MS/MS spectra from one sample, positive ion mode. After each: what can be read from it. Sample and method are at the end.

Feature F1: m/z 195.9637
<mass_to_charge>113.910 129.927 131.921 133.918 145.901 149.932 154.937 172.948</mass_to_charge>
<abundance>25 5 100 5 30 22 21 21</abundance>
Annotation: Reads as inorganic or metal-containing ion. Eluted at 12.3 min.

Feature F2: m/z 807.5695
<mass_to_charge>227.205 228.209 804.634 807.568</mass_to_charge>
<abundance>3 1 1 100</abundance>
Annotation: Ion formula probably C44H80NaO11+. Another ion of the same compound would help confirm this. Eluted at 9.4 min.

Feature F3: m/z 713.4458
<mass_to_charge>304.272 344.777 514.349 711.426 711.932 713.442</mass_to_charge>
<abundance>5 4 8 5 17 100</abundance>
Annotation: Ion formula probably C36H66NaO12+. Another ion of the same compound would help confirm this. Eluted at 8.6 min.

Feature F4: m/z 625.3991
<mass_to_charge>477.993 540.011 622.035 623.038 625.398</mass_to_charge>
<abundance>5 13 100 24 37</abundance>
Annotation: Ion formula probably C32H58NaO10+. Another ion of the same compound would help confirm this. Much of the strong signal is not assigned to this ion. Eluted at 10.3 min.

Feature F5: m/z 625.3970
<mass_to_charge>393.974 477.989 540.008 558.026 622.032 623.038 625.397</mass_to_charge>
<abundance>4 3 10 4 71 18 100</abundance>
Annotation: Ion formula probably C32H58NaO10+. Another ion of the same compound would help confirm this. Eluted at 11.3 min.

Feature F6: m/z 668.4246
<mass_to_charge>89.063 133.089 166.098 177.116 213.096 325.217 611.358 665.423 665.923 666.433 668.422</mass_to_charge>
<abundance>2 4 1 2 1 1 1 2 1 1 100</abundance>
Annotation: Ion formula probably C36H62NO8S+. A better scan would help confirm this. Eluted at 8.0 min.

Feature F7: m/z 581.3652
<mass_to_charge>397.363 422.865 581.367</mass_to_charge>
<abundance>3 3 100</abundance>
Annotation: Ion formula probably C30H54NaO9+. Another ion of the same compound would help confirm this. Eluted at 8.5 min.

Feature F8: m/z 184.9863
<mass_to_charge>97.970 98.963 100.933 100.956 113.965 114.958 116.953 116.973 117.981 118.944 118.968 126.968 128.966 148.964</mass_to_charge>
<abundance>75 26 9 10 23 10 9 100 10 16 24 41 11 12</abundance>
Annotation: Reads as inorganic or metal-containing ion. Eluted at 12.3 min.

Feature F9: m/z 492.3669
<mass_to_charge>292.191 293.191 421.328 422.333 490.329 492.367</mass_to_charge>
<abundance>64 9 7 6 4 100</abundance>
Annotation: Ion C27H51NNaO5+, likely [M+Na]+ of C27H51NO5; structure open. Class: Carboxylic acids and derivatives. Eluted at 8.5 min.

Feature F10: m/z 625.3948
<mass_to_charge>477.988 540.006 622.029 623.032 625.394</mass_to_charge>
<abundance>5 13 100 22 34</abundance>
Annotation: Ion formula probably C32H58NaO10+. Another ion of the same compound would help confirm this. Much of the strong signal is not assigned to this ion. Eluted at 12.1 min.

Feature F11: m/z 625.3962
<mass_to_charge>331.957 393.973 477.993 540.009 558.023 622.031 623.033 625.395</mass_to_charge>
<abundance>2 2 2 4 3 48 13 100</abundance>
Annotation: Ion formula probably C32H58NaO10+. Another ion of the same compound would help confirm this. Eluted at 11.9 min.

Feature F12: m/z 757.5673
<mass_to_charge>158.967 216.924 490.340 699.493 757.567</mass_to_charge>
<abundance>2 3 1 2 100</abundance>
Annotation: Ion formula probably C44H78NaO8+. Another ion of the same compound would help confirm this. Eluted at 10.5 min.

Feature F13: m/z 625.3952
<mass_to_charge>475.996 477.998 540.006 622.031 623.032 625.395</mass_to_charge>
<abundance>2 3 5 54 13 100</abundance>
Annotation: Ion formula probably C32H58NaO10+. Another ion of the same compound would help confirm this. Eluted at 11.9 min.

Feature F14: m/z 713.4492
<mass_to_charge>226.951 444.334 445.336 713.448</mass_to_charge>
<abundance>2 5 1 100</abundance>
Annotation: Ion formula probably C36H66NaO12+. Another ion of the same compound would help confirm this. Eluted at 11.4 min.

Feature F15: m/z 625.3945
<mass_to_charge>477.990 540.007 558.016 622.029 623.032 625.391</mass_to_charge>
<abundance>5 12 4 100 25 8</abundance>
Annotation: Ion formula probably C34H57O10+. This spectrum alone may not be enough to confirm it. Much of the strong signal is not assigned to this ion. Eluted at 8.5 min.

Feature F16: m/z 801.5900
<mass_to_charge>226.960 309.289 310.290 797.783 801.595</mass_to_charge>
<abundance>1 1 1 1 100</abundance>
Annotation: Ion formula probably C46H82NaO9+. Another ion of the same compound would help confirm this. Eluted at 10.4 min.

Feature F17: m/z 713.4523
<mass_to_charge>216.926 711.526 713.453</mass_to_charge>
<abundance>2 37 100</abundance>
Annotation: Ion formula probably C36H66NaO12+. Another ion of the same compound would help confirm this. Eluted at 10.2 min.

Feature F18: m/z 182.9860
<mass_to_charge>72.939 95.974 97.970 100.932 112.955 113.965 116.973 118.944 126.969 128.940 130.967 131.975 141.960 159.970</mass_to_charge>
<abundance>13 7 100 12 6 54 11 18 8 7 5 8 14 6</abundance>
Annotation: Reads as inorganic or metal-containing ion. Eluted at 12.3 min.

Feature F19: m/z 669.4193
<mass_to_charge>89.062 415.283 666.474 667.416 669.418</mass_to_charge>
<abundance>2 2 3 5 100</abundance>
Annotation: Ion formula probably C34H62NaO11+. Another ion of the same compound would help confirm this. Eluted at 8.5 min.

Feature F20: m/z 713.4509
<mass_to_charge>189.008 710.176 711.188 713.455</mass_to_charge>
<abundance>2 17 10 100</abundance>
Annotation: Ion formula probably C36H66NaO12+. Another ion of the same compound would help confirm this. Eluted at 9.3 min.

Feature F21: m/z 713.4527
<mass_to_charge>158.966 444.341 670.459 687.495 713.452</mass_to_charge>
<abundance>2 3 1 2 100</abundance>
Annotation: Ion formula probably C37H62N4NaO8+. A better scan would help confirm this. Eluted at 10.9 min.
Chance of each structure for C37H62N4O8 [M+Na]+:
  Veraguamide G, C=CCCCC1OC(=O)C(C(C)C)N(C)C(=O)C2CCCN2C(=O)C(C(C)CC)OC(=O)C(C(C)C)N(C)C(=O)C(C(C)C)N=C(O)C1C 27%
  something else 73%

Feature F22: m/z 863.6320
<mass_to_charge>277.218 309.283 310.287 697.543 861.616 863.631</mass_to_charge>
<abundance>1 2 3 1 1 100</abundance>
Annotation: Ion formula probably C46H88NO13+. The selected precursor is its M+1 isotope peak. Eluted at 9.5 min.

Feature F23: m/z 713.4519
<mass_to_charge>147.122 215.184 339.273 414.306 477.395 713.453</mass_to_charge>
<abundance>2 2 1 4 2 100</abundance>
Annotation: Ion formula probably C36H66NaO12+. Another ion of the same compound would help confirm this. Eluted at 9.8 min.

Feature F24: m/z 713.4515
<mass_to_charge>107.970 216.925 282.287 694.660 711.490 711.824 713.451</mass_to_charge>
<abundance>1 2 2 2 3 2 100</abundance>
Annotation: Ion formula probably C36H66NaO12+. Another ion of the same compound would help confirm this. Eluted at 10.3 min.

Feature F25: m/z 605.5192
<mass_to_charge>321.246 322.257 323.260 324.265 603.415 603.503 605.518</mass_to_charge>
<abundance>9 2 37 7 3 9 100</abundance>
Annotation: Ion formula probably C36H70NaO5+. Another ion of the same compound would help confirm this. Eluted at 10.2 min.

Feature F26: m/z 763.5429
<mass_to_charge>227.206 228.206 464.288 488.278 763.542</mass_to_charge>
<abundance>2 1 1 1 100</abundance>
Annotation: Ion formula probably C42H76NaO10+. Another ion of the same compound would help confirm this. Eluted at 9.5 min.

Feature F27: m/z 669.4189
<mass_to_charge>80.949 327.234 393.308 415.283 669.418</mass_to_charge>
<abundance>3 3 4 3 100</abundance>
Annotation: Ion formula probably C34H62NaO11+. Another ion of the same compound would help confirm this. Eluted at 8.5 min.

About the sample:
Organism or sample type: Homo sapiens
MS platform: maXis
Preparation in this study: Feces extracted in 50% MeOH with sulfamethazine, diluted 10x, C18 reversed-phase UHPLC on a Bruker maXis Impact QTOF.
Method: C18 RP-UHPLC, Bruker maXis Impact
Clinical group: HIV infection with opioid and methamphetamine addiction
Material: feces
Treatment: with buffer
Extract: 50% methanol
Dataset: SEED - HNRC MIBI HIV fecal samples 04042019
